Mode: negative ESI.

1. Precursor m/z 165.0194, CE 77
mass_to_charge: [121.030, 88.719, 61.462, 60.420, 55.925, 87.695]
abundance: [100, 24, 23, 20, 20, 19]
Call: Composition C8H5O4-; not identified further. This scan alone may not settle the call. Much of the strong signal is not assigned to this ion. tR 985 s.

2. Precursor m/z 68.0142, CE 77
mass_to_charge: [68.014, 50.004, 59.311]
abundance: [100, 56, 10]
ann: ["C3H2NO- precursor", "C3N- (H2O lost)", null]
Call: Ion C3H2NO-, likely [M-H]- of C3H3NO; structure open. This scan alone may not settle the call. Estimated probability 0.86. tR 984 s.

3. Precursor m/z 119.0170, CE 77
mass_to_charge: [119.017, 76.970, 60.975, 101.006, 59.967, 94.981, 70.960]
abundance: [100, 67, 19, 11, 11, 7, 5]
ann: ["C4H7O2S- precursor", "CHO2S- (C3H6 lost)", "CHOS- (C3H6O lost)", "C4H5OS- (H2O lost)", null, null, null]
Call: Tentative composition C4H7O2S-. Class: Sulfonyls. Estimated probability 0.51. tR 987 s.

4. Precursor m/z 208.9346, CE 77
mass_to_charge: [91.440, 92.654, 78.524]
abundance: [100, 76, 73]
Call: Tentative composition C5H3Cl2N2OS-. This scan alone may not settle the call. Much of the strong signal is not assigned to this ion. tR 987 s.

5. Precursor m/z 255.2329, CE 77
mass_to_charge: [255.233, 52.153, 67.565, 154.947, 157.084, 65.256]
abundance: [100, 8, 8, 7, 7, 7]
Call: Composition C16H31O2-; not identified further. This scan alone may not settle the call. tR 987 s.

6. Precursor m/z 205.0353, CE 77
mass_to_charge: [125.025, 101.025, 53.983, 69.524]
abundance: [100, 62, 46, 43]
ann: ["C6H5O3- (CH4O4 lost)", "C4H5O3-", null, null]
Call: Ion C7H9O7-, likely [M-H]- of C7H10O7; structure open. This scan alone may not settle the call. Estimated probability 0.73. tR 987 s.
Possible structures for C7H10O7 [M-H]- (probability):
0.32 Homocitric acid, O=C(O)CCC(O)(CC(=O)O)C(=O)O
0.18 3-(carboxymethyl)-3-hydroxypentanedioic acid, O=C(O)CC(O)(CC(=O)O)CC(=O)O
0.08 2-methylcitrate, CC(C(=O)O)C(O)(CC(=O)O)C(=O)O
0.42 not listed

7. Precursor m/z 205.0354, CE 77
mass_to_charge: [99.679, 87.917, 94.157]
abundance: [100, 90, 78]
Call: Composition C7H9O7-; not identified further. This scan alone may not settle the call. Much of the strong signal is not assigned to this ion. tR 982 s.

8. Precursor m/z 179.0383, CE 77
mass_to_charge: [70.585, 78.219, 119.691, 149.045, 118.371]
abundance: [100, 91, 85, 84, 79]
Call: Tentative composition C6H11O4S-. This scan alone may not settle the call. Much of the strong signal is not assigned to this ion. tR 985 s.

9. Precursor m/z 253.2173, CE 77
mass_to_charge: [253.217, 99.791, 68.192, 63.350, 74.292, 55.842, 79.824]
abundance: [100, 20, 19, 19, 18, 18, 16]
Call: Composition C16H29O2-; not identified further. This scan alone may not settle the call. Much of the strong signal is not assigned to this ion. The spectrum may be mixed. tR 986 s.

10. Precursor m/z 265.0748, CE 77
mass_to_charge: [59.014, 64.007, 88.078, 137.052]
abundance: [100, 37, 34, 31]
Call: Tentative composition C10H17O6S-. This scan alone may not settle the call. Much of the strong signal is not assigned to this ion. tR 987 s.

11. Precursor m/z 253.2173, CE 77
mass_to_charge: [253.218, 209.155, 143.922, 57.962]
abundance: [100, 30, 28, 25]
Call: Ion C16H29O2-, likely [M-H]- of C16H30O2; structure open. The spectrum may be mixed. tR 982 s.

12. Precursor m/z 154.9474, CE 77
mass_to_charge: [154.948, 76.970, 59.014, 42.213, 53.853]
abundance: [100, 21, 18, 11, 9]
ann: ["C2H3O4S2- precursor", "CHO2S- (CH2O2S lost)", "C2H3O2- (O2S2 lost)", null, null]
Call: Composition C2H3O4S2-; not identified further. This scan alone may not settle the call. Estimated probability 0.91. The spectrum may be mixed. tR 987 s.

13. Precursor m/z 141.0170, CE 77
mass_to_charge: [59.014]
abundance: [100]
ann: ["C2H3O2- (C2H3NaO2 lost)"]
Call: Tentative composition C4H6NaO4-. This ion alone may not settle the call. Estimated probability 0.84. tR 983 s.

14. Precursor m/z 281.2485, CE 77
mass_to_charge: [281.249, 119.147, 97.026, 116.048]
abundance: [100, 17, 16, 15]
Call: Composition C18H33O2-; not identified further. tR 985 s.

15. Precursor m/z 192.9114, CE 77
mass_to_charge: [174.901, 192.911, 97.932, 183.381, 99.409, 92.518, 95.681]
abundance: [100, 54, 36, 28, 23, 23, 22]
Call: Likely inorganic or metal-containing ion. This scan alone may not settle the call. Estimated probability 0.78. tR 985 s.

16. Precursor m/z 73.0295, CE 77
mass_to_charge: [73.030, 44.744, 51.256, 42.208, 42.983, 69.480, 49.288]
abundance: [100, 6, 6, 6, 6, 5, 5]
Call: Composition C3H5O2-; not identified further. This scan alone may not settle the call. tR 987 s.

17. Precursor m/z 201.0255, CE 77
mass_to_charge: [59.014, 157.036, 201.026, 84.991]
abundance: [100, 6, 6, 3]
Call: Tentative formulas, best first: C5H13O4S2- (56% of fragment height). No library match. tR 988 s.

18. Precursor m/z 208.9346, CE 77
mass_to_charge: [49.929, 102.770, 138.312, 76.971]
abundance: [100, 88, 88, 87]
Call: Tentative composition C5H3Cl2N2OS-. This scan alone may not settle the call. Much of the strong signal is not assigned to this ion. tR 983 s.

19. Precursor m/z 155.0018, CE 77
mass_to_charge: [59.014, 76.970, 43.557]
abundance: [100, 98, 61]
ann: ["C2H3O2- (CH4O3S lost)", "CHO2S- (C2H6O3 lost)", null]
Call: Tentative composition C3H7O5S-. Estimated probability 0.72. tR 983 s.
Possible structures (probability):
0.06 LLQ, O=S(=O)(O)CC(O)CO as [M-H]-
0.04 methyl hydroxymethanesulfinate, COS(=O)CO as [M+HCOO]-
0.04 1,2,3-trihydroxypropane-1-sulfinic acid, O=S(O)C(O)C(O)CO as [M-H]-
0.86 not listed

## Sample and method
Acquired on: Thermo Orbitrap Exploris 240
Preparation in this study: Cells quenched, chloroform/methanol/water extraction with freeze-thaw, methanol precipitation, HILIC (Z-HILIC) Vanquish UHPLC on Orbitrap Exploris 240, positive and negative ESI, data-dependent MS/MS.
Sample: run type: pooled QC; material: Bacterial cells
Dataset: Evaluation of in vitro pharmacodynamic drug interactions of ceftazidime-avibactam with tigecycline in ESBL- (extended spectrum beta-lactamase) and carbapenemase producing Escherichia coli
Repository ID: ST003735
